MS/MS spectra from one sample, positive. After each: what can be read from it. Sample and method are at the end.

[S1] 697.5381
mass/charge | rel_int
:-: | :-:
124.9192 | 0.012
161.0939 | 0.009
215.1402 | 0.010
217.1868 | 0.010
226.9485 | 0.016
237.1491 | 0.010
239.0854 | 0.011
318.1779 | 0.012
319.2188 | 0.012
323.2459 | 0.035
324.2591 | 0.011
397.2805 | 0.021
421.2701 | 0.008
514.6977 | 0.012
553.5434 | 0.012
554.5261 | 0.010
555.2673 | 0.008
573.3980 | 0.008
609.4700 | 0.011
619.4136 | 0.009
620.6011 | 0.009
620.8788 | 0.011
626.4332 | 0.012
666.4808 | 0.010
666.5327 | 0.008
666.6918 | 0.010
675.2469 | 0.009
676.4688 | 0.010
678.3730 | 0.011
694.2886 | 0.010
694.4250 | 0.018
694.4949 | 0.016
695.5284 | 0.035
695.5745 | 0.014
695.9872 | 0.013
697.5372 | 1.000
Best ion formula, uncertain: C42H74NaO6+. Another ion of the same compound would help confirm this. RT 533 s.

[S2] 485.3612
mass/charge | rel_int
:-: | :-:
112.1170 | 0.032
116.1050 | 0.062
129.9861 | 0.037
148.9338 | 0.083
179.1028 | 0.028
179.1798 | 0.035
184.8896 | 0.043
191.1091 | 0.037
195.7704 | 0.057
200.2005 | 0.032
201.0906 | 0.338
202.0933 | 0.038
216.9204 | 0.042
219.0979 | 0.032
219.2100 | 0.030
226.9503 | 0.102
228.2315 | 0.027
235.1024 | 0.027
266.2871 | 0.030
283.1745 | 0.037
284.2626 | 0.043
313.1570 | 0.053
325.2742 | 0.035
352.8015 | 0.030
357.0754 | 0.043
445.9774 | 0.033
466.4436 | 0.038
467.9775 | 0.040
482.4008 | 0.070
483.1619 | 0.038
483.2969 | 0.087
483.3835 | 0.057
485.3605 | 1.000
Best ion formula, uncertain: C31H49O4+. RT 538 s.

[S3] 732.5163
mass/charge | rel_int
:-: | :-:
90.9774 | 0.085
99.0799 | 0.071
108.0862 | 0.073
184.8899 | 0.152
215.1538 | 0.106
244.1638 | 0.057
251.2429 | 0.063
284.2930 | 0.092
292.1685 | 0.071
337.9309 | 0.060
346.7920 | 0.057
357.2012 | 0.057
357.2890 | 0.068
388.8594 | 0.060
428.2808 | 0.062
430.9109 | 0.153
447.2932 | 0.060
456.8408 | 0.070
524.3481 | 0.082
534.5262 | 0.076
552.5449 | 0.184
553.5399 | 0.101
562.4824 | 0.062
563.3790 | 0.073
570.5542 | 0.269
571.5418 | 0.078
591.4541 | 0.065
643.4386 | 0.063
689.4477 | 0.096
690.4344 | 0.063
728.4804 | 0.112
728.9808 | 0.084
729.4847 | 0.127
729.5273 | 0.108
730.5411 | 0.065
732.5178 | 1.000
The ion is C44H71NNaO6+. Another ion of the same compound would help confirm this. RT 532 s.

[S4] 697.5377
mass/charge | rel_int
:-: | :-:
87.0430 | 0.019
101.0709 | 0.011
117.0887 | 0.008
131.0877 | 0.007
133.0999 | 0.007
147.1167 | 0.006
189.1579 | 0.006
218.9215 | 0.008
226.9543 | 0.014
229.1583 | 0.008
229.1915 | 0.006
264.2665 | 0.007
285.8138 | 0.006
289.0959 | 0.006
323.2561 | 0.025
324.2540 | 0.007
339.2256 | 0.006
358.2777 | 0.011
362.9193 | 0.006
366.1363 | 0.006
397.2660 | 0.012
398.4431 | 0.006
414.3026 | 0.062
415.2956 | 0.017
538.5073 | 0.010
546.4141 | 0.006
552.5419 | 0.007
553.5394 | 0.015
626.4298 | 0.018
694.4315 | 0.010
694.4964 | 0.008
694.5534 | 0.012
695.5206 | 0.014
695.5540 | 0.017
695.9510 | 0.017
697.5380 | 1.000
Best ion formula, uncertain: C44H73O6+. Another ion of the same compound would help confirm this. RT 533 s.

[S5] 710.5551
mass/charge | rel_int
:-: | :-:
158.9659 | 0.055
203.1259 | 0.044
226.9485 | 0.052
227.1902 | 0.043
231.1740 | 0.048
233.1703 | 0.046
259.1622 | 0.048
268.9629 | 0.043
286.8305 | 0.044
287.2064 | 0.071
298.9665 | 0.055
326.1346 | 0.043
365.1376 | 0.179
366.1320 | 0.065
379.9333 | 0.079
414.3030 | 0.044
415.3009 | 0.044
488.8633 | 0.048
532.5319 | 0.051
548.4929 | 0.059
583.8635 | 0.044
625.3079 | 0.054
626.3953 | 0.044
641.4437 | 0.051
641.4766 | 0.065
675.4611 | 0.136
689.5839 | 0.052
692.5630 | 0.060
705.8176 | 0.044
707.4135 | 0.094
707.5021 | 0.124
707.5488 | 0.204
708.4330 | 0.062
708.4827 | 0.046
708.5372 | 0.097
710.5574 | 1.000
Best ion formula, uncertain: C39H77NNaO8+. Another ion of the same compound would help confirm this. RT 527 s.

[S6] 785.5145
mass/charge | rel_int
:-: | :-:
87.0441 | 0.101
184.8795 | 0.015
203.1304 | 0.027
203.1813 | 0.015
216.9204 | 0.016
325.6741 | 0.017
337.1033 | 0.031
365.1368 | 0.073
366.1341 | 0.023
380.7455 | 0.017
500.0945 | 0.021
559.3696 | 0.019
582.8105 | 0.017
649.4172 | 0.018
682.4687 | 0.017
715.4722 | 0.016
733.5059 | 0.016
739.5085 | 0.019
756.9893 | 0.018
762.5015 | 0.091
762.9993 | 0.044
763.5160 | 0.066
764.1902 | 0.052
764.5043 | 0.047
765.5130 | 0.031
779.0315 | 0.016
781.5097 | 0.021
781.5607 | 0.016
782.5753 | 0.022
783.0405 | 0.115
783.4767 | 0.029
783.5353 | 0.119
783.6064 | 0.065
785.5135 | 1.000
Neutral losses: CH2O2 to 739.5085. Low-mass fragments fit 87.0441 C4H7O2+. No confident formula. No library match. RT 530 s.

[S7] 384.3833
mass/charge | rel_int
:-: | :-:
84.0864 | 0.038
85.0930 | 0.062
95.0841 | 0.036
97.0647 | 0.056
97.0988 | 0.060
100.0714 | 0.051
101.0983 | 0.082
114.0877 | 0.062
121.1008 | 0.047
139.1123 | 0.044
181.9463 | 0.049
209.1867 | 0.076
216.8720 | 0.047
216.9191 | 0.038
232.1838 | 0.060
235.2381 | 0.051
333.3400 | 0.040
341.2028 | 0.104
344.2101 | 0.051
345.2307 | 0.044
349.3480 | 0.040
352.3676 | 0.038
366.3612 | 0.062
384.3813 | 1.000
Best ion formula, uncertain: C24H50NO2+. RT 536 s.

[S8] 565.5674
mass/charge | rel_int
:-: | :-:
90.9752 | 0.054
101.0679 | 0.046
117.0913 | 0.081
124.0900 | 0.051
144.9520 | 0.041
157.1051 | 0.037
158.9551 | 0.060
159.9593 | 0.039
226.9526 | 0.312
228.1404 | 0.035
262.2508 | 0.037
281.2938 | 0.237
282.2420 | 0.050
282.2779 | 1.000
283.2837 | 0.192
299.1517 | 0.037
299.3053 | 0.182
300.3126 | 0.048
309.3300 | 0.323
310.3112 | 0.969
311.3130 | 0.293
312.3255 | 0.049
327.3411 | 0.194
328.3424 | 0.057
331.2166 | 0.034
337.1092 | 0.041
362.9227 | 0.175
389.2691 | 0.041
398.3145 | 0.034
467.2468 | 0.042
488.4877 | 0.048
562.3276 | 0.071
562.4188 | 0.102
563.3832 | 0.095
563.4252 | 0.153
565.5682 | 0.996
Likely formula C36H72N2O2 ([M+H]+, ion C36H73N2O2+). This scan alone may not settle the call. (p = 0.73). RT 538 s.
Ranked candidates for C36H72N2O2 [M+H]+: 17% N-[2-(hexadecanoylamino)ethyl]octadecanamide, CCCCCCCCCCCCCCCCCC(=O)NCCNC(=O)CCCCCCCCCCCCCCC | 4% N-[4-(hexadecanoylamino)butyl]hexadecanamide, CCCCCCCCCCCCCCCC(=O)NCCCCNC(=O)CCCCCCCCCCCCCCC | 79% something else
Fragment ions: 565.5682 C36H73N2O2+ (precursor) | 312.3255 C20H42NO+ | 310.3112 C20H40NO+ | 299.3053 C18H39N2O+ | 282.2779 C18H36NO+ | 282.2420 C17H32NO2+ | 281.2938 C18H37N2+ | 117.0913 C6H13O2+

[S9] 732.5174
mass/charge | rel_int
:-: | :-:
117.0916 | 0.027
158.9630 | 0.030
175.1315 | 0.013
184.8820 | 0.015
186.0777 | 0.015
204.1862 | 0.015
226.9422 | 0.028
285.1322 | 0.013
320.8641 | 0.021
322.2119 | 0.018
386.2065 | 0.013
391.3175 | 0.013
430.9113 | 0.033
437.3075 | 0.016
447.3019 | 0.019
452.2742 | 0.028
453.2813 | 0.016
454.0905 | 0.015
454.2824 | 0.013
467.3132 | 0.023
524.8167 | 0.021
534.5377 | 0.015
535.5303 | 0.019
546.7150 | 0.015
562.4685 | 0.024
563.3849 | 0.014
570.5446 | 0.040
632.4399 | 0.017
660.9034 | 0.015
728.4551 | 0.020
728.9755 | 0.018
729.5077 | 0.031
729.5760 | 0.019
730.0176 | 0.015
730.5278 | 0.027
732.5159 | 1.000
The ion is C44H71NNaO6+. Another ion of the same compound would help confirm this. RT 531 s.

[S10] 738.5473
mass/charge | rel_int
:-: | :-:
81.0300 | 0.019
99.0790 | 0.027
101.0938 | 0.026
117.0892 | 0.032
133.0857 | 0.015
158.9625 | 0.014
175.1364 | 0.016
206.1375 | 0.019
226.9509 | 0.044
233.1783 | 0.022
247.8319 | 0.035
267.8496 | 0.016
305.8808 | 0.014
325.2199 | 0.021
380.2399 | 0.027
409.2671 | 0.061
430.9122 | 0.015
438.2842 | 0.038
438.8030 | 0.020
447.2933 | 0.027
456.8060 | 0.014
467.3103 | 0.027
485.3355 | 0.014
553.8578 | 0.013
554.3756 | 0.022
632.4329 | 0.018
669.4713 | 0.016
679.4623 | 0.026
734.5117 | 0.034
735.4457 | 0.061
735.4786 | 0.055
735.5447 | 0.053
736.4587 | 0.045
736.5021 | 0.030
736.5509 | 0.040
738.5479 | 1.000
The ion is C40H77NNaO9+. Another ion of the same compound would help confirm this. RT 530 s.

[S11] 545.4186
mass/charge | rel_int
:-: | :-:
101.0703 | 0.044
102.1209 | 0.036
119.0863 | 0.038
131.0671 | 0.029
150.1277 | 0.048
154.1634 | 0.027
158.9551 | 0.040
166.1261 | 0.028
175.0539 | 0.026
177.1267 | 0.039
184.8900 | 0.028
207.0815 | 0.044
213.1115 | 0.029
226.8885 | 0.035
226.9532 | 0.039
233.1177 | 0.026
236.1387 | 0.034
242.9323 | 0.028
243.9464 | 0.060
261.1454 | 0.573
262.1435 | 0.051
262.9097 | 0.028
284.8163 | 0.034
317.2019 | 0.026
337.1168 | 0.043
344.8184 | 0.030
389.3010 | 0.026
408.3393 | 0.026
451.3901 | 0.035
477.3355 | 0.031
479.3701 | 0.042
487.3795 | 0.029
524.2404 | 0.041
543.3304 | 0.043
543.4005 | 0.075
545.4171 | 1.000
Best ion formula, uncertain: C34H57O5+. This scan alone may not settle the call. RT 537 s.

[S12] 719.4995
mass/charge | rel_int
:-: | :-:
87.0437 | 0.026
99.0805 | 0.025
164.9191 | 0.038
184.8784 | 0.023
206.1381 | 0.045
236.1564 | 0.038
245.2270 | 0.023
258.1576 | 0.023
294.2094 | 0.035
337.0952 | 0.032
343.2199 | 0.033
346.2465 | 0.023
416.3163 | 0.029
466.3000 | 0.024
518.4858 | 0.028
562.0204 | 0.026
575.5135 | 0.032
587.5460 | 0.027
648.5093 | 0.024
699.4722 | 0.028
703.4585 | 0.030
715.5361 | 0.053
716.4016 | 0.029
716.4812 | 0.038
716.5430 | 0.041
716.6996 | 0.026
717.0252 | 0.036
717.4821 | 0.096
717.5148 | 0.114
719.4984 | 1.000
Low-mass fragments fit 99.0805 C6H11O+, 87.0437 C4H7O2+. No confident formula. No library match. RT 535 s.

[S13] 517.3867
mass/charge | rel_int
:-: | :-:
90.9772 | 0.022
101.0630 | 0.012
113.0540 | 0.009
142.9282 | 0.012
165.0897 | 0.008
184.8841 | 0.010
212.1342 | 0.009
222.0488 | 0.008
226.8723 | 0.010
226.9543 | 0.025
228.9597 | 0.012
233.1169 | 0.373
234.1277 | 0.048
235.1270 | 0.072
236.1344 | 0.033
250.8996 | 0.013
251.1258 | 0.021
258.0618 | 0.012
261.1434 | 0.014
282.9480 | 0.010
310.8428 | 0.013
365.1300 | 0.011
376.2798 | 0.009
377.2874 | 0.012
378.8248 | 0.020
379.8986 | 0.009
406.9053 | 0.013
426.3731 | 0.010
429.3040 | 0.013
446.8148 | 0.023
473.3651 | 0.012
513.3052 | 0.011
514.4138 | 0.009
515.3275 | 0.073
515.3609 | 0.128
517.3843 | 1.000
Likely formula C30H54O5 ([M+Na]+, ion C30H54NaO5+). This scan alone may not settle the call. (p = 0.82). RT 526 s.
Fragment ions: 517.3843 C30H54NaO5+ (precursor) | 233.1169 C14H17O3+

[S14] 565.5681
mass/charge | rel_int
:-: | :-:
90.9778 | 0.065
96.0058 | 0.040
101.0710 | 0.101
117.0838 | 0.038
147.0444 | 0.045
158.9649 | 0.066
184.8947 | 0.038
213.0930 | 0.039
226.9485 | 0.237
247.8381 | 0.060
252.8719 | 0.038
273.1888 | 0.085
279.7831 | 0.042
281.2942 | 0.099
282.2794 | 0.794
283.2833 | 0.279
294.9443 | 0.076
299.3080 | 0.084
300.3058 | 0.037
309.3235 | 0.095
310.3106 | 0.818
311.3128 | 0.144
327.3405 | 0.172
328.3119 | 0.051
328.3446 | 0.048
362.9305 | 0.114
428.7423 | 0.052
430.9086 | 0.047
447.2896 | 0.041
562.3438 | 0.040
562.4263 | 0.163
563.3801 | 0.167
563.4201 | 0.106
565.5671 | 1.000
Best ion formula, uncertain: C36H73N2O2+. (p = 0.58). RT 537 s.
Ranked candidates for C36H72N2O2 [M+H]+: 21% N-[2-(hexadecanoylamino)ethyl]octadecanamide, CCCCCCCCCCCCCCCCCC(=O)NCCNC(=O)CCCCCCCCCCCCCCC | 14% N-[4-(hexadecanoylamino)butyl]hexadecanamide, CCCCCCCCCCCCCCCC(=O)NCCCCNC(=O)CCCCCCCCCCCCCCC | 65% something else
Fragment ions: 565.5671 C36H73N2O2+ (precursor) | 310.3106 C20H40NO+ | 309.3235 C20H41N2+ | 282.2794 C18H36NO+ | 281.2942 C18H37N2+ | 101.0710 C4H9N2O+

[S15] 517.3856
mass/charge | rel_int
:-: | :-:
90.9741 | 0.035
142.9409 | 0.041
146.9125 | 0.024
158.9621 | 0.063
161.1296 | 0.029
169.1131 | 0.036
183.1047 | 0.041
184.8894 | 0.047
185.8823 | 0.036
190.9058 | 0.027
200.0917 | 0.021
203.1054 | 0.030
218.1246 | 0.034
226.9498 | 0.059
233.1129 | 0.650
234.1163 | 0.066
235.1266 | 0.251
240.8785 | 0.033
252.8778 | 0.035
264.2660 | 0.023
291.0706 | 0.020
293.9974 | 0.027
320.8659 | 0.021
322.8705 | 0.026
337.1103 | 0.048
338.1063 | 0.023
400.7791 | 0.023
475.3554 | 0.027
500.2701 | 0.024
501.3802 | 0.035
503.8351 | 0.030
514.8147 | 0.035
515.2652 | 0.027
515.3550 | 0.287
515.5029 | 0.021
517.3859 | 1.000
Likely formula C30H54O5 ([M+Na]+, ion C30H54NaO5+). This scan alone may not settle the call. (p = 0.82). RT 529 s.
Fragment ions: 517.3859 C30H54NaO5+ (precursor) | 233.1129 C12H18NaO3+ | 203.1054 C13H15O2+

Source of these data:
Sample origin: Homo sapiens
Acquired on: maXis
Material: feces
Data set: Danone fermentation study
Keywords: fecal, fermentation, fermented foods
